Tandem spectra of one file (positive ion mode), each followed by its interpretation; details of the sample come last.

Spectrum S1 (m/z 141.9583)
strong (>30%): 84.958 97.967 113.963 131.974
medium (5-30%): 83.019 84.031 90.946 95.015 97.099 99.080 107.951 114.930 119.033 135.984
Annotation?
Likely inorganic or metal-containing ion. (p = 0.65). Eluted at 17 s.

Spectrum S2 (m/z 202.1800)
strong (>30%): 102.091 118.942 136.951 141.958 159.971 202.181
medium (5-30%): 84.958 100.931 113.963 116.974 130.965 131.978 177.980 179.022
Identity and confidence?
No confident formula. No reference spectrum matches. Eluted at 17 s.

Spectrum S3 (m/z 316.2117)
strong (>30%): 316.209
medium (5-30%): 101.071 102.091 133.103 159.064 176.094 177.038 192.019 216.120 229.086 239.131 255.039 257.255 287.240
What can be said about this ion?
Likely formula C16H29NO5 ([M+H]+, ion C16H30NO5+). Eluted at 18 s.

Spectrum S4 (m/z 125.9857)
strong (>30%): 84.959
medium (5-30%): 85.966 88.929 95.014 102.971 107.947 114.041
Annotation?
Likely inorganic or metal-containing ion. (p = 0.80). Eluted at 19 s.

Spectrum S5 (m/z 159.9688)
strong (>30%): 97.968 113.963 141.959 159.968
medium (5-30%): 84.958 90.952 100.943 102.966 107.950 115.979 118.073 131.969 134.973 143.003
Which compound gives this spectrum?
Likely inorganic or metal-containing ion. (p = 0.65). Eluted at 20 s.

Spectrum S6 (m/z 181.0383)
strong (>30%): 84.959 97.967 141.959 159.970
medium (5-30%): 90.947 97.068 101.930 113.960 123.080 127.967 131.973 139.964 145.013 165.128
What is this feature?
Likely inorganic or metal-containing ion. (p = 0.80). Eluted at 26 s.

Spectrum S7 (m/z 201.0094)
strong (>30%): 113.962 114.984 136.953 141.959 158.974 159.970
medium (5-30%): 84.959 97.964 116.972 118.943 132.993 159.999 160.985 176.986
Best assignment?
Likely inorganic or metal-containing ion. (p = 0.65). Eluted at 29 s.

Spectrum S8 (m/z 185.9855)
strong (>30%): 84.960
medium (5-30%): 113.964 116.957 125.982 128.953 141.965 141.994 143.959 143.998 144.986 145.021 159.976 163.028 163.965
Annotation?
Likely inorganic or metal-containing ion. (p = 0.65). Eluted at 30 s.

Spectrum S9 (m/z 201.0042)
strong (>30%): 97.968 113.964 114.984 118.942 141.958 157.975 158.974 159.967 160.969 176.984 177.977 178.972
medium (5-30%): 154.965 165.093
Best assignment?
Likely inorganic or metal-containing ion. (p = 0.65). Eluted at 36 s.

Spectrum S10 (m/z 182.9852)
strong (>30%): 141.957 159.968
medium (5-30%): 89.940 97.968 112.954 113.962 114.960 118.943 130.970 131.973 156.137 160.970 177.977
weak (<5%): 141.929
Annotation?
Likely inorganic or metal-containing ion. (p = 0.80). Eluted at 43 s.

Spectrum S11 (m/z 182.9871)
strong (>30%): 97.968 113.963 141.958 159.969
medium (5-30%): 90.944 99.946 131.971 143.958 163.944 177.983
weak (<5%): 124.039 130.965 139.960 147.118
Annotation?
Likely inorganic or metal-containing ion. (p = 0.80). Eluted at 44 s.

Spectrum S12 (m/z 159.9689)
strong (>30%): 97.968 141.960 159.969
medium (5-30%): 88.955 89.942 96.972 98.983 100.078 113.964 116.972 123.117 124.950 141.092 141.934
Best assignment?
Likely inorganic or metal-containing ion. (p = 0.65). Eluted at 54 s.

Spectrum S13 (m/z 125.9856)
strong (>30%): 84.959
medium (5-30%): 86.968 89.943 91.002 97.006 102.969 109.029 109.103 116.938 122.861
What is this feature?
Likely calcium adduct ion: CaC3H4NO2+. This scan alone may not settle the call. (p = 0.79). Eluted at 54 s.

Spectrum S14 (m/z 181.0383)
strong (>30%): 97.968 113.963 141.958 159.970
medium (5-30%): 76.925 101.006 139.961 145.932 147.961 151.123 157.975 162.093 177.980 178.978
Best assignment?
Likely inorganic or metal-containing ion. (p = 0.80). Eluted at 58 s.

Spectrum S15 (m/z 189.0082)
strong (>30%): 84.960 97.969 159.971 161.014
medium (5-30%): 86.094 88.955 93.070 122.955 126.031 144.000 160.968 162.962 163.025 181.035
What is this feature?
Precursor loses CO to 161.014. No confident formula. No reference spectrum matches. Eluted at 59 s.

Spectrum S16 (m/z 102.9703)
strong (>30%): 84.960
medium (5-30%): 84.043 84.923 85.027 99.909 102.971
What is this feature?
Likely inorganic or metal-containing ion. (p = 0.65). Eluted at 71 s.

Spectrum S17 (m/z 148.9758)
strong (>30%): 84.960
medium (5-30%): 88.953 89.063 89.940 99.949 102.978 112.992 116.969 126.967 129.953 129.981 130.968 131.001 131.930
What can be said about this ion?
Likely inorganic or metal-containing ion. (p = 0.80). Eluted at 77 s.

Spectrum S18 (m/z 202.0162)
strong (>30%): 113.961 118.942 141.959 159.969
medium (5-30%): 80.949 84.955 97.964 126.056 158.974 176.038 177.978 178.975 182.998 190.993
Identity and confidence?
Likely inorganic or metal-containing ion. (p = 0.65). Eluted at 78 s.

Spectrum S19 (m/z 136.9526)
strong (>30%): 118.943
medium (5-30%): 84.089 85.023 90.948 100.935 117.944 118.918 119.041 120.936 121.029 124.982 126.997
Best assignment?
Likely inorganic or metal-containing ion. (p = 0.65). Eluted at 79 s.

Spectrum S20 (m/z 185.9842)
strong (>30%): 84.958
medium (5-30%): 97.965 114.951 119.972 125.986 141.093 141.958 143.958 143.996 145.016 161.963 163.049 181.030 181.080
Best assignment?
Likely inorganic or metal-containing ion. (p = 0.65). Eluted at 83 s.

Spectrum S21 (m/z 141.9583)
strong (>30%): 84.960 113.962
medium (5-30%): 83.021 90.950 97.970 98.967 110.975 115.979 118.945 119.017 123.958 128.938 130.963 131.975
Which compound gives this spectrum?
Likely inorganic or metal-containing ion. (p = 0.80). Eluted at 85 s.

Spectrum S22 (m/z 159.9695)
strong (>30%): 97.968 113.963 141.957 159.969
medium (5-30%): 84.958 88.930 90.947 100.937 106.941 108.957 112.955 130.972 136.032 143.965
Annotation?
Likely inorganic or metal-containing ion. (p = 0.80). Eluted at 87 s.

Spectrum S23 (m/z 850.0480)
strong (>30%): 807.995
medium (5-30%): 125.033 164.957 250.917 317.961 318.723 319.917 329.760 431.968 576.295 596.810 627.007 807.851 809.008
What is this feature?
Precursor loses C3H6 to 807.995. No confident formula. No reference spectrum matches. Eluted at 90 s.

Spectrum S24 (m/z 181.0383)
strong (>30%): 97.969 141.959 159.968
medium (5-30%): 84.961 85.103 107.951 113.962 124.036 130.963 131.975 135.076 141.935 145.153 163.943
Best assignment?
Likely inorganic or metal-containing ion. (p = 0.65). Eluted at 90 s.

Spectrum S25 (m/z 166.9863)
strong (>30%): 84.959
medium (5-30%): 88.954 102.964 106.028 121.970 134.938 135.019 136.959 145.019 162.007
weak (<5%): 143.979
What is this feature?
Likely inorganic or metal-containing ion. (p = 0.65). Eluted at 91 s.

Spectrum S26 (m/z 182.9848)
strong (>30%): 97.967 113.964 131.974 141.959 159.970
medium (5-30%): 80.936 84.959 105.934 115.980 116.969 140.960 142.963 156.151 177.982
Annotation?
Likely inorganic or metal-containing ion. (p = 0.80). Eluted at 99 s.

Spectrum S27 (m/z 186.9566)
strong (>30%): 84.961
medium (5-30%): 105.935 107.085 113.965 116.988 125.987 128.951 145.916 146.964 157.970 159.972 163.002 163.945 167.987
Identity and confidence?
Likely inorganic or metal-containing ion. (p = 0.65). Eluted at 113 s.

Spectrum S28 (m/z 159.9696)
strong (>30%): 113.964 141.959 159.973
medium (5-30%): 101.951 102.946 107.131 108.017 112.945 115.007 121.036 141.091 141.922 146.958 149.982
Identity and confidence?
Precursor loses H2O to 141.959, CH2O2 to 113.964. No confident formula. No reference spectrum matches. Eluted at 120 s.

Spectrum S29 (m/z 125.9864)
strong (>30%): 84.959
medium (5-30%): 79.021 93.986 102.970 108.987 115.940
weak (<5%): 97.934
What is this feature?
Likely inorganic or metal-containing ion. (p = 0.80). Eluted at 122 s.

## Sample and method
MS platform: maXis 4G
Sample metadata: run type: blank
Study: Nobel twin study blood plasma
Repository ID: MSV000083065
